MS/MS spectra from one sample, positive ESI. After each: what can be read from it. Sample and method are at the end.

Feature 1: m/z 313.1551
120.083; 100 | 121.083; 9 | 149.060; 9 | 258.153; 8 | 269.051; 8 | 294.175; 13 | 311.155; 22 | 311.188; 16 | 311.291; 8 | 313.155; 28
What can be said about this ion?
Tentative composition C18H21N2O3+. Some main peaks are unassigned, so the spectrum may be mixed. It comes off at 167 s.

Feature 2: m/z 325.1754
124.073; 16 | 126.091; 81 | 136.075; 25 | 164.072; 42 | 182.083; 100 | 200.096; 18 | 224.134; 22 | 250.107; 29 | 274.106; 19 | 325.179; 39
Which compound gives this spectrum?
Tentative composition C16H25N2O5+. A better scan would help confirm this. It comes off at 167 s.

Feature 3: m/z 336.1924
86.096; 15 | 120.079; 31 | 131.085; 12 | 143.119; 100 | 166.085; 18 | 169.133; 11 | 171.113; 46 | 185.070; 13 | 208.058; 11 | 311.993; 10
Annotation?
Tentative composition C17H26N3O4+. It comes off at 168 s.
Fragment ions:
86.096: C5H12N+
131.085: C10H11+
143.119: C7H15N2O+
169.133: C9H17N2O+
171.113: C8H15N2O2+
Candidates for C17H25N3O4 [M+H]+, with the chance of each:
0.29 Gly-Leu-Phe, CC(C)CC(NC(=O)CN)C(=O)NC(Cc1ccccc1)C(=O)O
0.06 Leu-Gly-Phe, CC(C)CC(N)C(=O)NCC(=O)NC(Cc1ccccc1)C(=O)O
0.05 Gly-Ile-Phe, CCC(C)C(NC(=O)CN)C(=O)NC(Cc1ccccc1)C(=O)O
0.60 other

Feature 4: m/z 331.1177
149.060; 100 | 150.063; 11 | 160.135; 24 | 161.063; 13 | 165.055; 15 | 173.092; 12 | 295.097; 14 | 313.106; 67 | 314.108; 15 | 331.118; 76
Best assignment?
Ion C18H19O6+, likely [M+H]+ of C18H18O6; structure open. It comes off at 169 s.
Fragment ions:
149.060: C9H9O2+
165.055: C9H9O3+
295.097: C18H15O4+
313.106: C18H17O5+
331.118: C18H19O6+ (precursor)

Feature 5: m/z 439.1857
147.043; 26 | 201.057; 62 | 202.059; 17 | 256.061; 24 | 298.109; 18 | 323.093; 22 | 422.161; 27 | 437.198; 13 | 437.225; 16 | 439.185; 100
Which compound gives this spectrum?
Ion C24H27N2O6+, likely [M+H]+ of C24H26N2O6; structure open. A better scan would help confirm this. It comes off at 169 s.
Fragment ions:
256.061: C14H10NO4+
298.109: C17H16NO4+
323.093: C19H15O5+
422.161: C24H24NO6+
439.185: C24H27N2O6+ (precursor)

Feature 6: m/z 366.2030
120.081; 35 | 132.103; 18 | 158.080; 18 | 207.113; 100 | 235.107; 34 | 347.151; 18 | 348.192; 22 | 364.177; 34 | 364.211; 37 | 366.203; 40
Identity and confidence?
Tentative composition C18H28N3O5+. It comes off at 170 s.

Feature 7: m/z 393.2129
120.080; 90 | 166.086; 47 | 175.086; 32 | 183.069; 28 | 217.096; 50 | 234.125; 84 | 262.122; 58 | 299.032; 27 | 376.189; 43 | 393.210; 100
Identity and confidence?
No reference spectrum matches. Tentative formulas, best first: C19H29N4O5+ (76% of fragment height). Neutral losses: NH3 to 376.189. It comes off at 171 s.

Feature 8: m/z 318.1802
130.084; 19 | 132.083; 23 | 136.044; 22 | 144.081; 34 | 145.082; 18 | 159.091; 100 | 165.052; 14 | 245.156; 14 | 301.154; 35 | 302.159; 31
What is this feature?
Ion C17H24N3O3+, likely [M+H]+ of C17H23N3O3; structure open. Likely class: Carboxylic acids and derivatives. It comes off at 172 s.
Fragment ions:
144.081: C10H10N+
159.091: C10H11N2+
245.156: C16H21O2+
301.154: C17H21N2O3+
Candidates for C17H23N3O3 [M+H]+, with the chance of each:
0.30 tryptophylisoleucine, CCC(C)C(NC(=O)C(N)Cc1c[nH]c2ccccc12)C(=O)O
0.16 CC(C)CC(NC(=O)C(N)Cc1c[nH]c2ccccc12)C(=O)O
0.54 other

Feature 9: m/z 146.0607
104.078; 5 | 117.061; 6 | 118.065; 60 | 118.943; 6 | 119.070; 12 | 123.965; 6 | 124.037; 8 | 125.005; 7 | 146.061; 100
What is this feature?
Composition C9H8NO+; not identified further. A better scan would help confirm this. It comes off at 174 s.
Fragment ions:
118.065: C8H8N+
146.061: C9H8NO+ (precursor)

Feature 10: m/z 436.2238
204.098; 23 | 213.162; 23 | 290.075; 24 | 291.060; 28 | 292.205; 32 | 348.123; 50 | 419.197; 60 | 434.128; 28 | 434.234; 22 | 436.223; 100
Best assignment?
Tentative composition C25H30N3O4+. A better scan would help confirm this. It comes off at 175 s.
Fragment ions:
204.098: C7H14N3O4+
213.162: C11H21N2O2+
348.123: C21H18NO4+
419.197: C25H27N2O4+
436.223: C25H30N3O4+ (precursor)

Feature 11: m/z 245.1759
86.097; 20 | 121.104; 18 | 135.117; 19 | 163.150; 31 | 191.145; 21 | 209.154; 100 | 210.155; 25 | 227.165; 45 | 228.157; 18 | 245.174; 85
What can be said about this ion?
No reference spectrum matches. Formula: undetermined. Neutral losses: H2O to 227.165, 2 H2O to 209.154, 3 H2O to 191.145. Low-mass fragments fit 86.097 C5H12N+. Possible markers: 86.097 (leucine or isoleucine immonium). It comes off at 178 s.

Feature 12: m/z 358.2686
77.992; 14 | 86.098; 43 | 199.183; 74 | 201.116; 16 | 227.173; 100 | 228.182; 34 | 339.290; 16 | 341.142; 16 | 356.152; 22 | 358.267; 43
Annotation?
Composition C18H36N3O4+; not identified further. A better scan would help confirm this. It comes off at 178 s.

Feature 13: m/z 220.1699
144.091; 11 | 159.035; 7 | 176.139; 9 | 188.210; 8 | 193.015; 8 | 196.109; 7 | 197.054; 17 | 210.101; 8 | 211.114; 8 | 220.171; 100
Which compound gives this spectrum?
Composition C14H22NO+; not identified further. A better scan would help confirm this. It comes off at 181 s.

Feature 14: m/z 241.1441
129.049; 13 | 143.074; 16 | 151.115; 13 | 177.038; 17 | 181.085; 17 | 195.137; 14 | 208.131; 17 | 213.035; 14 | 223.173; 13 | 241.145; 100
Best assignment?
Tentative composition C13H21O4+. It comes off at 182 s.

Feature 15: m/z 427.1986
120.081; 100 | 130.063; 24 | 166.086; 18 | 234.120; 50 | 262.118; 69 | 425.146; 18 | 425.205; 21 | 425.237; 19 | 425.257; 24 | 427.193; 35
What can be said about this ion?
[M+H]+ of C22H26N4O5; a weak lead is PheGlyGlyPhe, NC(Cc1ccccc1)C(=O)NCC(=O)NCC(=O)NC(Cc1ccccc1)C(=O)O or something close to it. A better scan would help confirm this. It comes off at 182 s.
Fragment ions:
120.081: C8H10N+
262.118: C13H16N3O3+
Candidates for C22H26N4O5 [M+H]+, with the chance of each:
0.14 Asn-Phe-Phe, NC(=O)CC(N)C(=O)NC(Cc1ccccc1)C(=O)NC(Cc1ccccc1)C(=O)O
0.08 Phe-Asn-Phe, NC(=O)CC(NC(=O)C(N)Cc1ccccc1)C(=O)NC(Cc1ccccc1)C(=O)O
0.07 PheGlyGlyPhe, NC(Cc1ccccc1)C(=O)NCC(=O)NCC(=O)NC(Cc1ccccc1)C(=O)O
0.71 other

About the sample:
Sample origin: Mus musculus
MS platform: maXis
Preparation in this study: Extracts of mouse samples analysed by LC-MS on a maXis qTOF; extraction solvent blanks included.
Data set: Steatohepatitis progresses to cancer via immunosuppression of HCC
